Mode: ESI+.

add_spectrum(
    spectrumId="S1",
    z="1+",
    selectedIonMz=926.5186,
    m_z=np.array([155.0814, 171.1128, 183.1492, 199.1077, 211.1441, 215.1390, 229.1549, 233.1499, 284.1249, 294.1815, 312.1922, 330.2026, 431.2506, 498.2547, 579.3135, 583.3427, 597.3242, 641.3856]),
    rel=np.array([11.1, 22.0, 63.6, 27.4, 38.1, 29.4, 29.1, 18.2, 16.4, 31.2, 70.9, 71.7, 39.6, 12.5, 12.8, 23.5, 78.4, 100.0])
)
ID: By mass alone: 171.1128 C8H15N2O2+, 155.0814 C7H11N2O2+. No confident formula. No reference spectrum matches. Retention time: 4.9 min.

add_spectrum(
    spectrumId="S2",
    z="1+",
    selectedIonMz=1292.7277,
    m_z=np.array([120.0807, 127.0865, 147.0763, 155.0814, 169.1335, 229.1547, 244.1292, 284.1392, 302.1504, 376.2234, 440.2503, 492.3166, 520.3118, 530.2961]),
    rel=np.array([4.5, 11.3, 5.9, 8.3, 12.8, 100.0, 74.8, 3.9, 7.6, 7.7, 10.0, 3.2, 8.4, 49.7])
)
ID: By mass alone: 169.1335 C9H17N2O+, 155.0814 C7H11N2O2+, 147.0763 C5H11N2O3+, 127.0865 C6H11N2O+. No confident formula. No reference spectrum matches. Retention time: 4.9 min.

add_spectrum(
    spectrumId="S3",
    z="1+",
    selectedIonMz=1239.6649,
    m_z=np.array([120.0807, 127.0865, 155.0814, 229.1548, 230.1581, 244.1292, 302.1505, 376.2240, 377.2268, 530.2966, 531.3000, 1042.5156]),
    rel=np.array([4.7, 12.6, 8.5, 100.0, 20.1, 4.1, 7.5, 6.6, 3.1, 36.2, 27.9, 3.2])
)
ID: By mass alone: 155.0814 C7H11N2O2+, 127.0865 C6H11N2O+. No confident formula. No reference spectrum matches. Retention time: 4.9 min.

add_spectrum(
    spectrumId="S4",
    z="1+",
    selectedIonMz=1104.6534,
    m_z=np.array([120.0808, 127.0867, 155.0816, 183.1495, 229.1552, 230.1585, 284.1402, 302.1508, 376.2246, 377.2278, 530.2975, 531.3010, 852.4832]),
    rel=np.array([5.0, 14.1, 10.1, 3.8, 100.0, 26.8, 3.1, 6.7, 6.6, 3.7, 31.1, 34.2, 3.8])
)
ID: By mass alone: 155.0816 C7H11N2O2+, 127.0867 C6H11N2O+. No confident formula. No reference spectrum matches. Retention time: 4.9 min.

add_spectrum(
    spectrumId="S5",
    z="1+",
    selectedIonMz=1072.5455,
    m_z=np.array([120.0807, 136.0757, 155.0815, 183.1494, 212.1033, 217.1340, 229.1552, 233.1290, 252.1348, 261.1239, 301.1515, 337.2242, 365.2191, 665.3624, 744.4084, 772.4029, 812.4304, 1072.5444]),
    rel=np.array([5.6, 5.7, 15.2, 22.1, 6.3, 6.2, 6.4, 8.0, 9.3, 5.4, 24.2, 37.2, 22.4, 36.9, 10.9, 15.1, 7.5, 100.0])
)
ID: By mass alone: 155.0815 C7H11N2O2+, 136.0757 C8H10NO+, 120.0807 C8H10N+. No confident formula. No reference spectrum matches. Retention time: 4.9 min.

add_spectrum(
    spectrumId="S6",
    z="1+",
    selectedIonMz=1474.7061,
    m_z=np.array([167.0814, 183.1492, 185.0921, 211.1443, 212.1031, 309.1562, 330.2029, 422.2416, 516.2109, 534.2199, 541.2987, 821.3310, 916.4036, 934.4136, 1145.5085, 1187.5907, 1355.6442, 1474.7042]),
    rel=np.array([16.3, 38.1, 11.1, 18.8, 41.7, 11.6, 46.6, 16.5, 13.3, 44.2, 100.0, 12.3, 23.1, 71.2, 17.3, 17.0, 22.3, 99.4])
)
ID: By mass alone: 167.0814 C8H11N2O2+. No confident formula. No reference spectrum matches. Retention time: 4.9 min.

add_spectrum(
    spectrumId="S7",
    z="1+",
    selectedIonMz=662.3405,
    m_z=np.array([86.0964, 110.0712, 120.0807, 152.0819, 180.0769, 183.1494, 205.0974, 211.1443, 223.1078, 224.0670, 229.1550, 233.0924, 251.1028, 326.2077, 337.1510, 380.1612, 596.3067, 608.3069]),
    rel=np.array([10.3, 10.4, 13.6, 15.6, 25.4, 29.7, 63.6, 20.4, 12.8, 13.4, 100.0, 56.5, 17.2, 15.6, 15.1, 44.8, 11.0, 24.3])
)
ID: Precursor loses 3 H2O to 608.3069. By mass alone: 152.0819 C7H10N3O+, 120.0807 C8H10N+, 110.0712 C5H8N3+, 86.0964 C5H12N+. Candidate ion formulas, none certain: C32H48N5O10+ 0.08. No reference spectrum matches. Retention time: 4.9 min.

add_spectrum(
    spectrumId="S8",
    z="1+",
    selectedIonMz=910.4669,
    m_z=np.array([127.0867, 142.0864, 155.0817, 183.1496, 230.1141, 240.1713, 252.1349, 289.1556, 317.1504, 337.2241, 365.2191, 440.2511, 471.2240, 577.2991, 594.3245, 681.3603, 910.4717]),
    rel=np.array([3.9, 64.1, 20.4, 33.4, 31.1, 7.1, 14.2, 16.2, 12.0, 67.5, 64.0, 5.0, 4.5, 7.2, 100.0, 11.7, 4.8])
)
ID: By mass alone: 155.0817 C7H11N2O2+, 142.0864 C7H12NO2+. No confident formula. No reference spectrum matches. Retention time: 4.9 min.

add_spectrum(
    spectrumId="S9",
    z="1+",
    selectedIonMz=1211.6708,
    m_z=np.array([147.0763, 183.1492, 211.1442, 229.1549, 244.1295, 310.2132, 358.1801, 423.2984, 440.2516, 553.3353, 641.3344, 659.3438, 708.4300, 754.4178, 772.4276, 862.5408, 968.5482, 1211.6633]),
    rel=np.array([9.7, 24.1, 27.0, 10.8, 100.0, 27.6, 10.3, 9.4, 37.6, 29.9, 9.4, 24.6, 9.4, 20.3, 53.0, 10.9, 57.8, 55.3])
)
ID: By mass alone: 147.0763 C5H11N2O3+. No confident formula. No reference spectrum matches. Retention time: 4.9 min.

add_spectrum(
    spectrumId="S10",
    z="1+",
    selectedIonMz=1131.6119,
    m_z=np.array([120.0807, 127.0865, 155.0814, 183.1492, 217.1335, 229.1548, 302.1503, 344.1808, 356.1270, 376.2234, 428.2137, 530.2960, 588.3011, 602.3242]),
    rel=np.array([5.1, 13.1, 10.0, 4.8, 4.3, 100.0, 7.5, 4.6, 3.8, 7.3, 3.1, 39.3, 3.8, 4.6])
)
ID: By mass alone: 155.0814 C7H11N2O2+, 127.0865 C6H11N2O+, 120.0807 C8H10N+. No confident formula. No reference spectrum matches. Retention time: 4.9 min.

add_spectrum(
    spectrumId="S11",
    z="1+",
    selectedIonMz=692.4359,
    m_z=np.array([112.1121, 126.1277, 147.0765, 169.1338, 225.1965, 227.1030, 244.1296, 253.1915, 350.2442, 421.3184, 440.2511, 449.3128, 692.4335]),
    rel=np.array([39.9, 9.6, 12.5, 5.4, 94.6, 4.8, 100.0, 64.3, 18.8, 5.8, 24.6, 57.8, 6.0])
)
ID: By mass alone: 169.1338 C9H17N2O+, 147.0765 C5H11N2O3+, 126.1277 C8H16N+, 112.1121 C7H14N+. No confident formula. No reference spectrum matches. Retention time: 4.9 min.

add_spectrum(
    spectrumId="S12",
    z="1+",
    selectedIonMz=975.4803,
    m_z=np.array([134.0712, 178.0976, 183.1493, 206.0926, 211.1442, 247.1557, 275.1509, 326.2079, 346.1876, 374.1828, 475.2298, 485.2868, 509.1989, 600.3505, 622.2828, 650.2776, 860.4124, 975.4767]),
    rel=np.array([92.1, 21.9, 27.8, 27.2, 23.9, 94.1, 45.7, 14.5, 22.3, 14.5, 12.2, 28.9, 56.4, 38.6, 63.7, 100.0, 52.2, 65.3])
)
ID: By mass alone: 134.0712 C7H8N3+. No confident formula. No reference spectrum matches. Retention time: 4.9 min.

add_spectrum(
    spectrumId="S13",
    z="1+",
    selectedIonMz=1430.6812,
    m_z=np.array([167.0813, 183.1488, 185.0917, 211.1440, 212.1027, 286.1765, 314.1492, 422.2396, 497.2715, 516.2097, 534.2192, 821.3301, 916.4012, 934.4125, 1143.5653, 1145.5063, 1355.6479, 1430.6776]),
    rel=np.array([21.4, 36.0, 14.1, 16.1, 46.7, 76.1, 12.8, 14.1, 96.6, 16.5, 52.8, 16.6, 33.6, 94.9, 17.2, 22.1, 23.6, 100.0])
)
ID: Precursor loses C2H5NO2 to 1355.6479. By mass alone: 167.0813 C8H11N2O2+. No confident formula. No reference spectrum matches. Retention time: 4.9 min.

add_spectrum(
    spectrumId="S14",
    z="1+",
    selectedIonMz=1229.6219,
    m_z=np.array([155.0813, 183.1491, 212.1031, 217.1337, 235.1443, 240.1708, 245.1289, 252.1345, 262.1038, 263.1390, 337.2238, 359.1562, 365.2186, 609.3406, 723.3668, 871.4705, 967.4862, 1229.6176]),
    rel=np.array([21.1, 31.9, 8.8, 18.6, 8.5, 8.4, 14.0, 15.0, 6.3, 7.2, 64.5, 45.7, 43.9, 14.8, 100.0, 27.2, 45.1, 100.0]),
    label=["C7H11N2O2+", "C10H19N2O+", "C9H14N3O3+", "C13H17N2O+", "C13H19N2O2+", "C12H22N3O2+", "C14H17N2O2+", "C12H18N3O3+", "", "C14H19N2O3+", "C17H29N4O3+", "", "", "", "", "", "", "C60H85N12O16+ precursor"]
)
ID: Tentative composition C60H85N12O16+. Estimated probability 0.53. Retention time: 4.9 min.

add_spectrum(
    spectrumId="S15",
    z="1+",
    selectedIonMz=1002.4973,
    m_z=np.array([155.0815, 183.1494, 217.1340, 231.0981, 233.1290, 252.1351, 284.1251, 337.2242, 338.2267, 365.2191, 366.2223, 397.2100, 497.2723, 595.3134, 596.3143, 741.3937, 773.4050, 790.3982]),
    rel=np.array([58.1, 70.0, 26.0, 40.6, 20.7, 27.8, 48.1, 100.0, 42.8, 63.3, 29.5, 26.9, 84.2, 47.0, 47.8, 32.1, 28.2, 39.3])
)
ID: By mass alone: 155.0815 C7H11N2O2+. No confident formula. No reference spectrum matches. Retention time: 5.0 min.

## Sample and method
Source: Escherichia coli
Instrument: Orbitrap ID-X
Study design: Lasso peptide biosynthetic gene clusters were expressed in heterologous hosts (Burkholderia, Escherichia coli, Streptomyces coelicolor). Cultures were grown in different media and extracted with several methods, with empty-vector strains as controls.
Sample metadata: medium: LB; extract: XAD resin; method: Orbitrap ID-X LC-MS/MS
Dataset: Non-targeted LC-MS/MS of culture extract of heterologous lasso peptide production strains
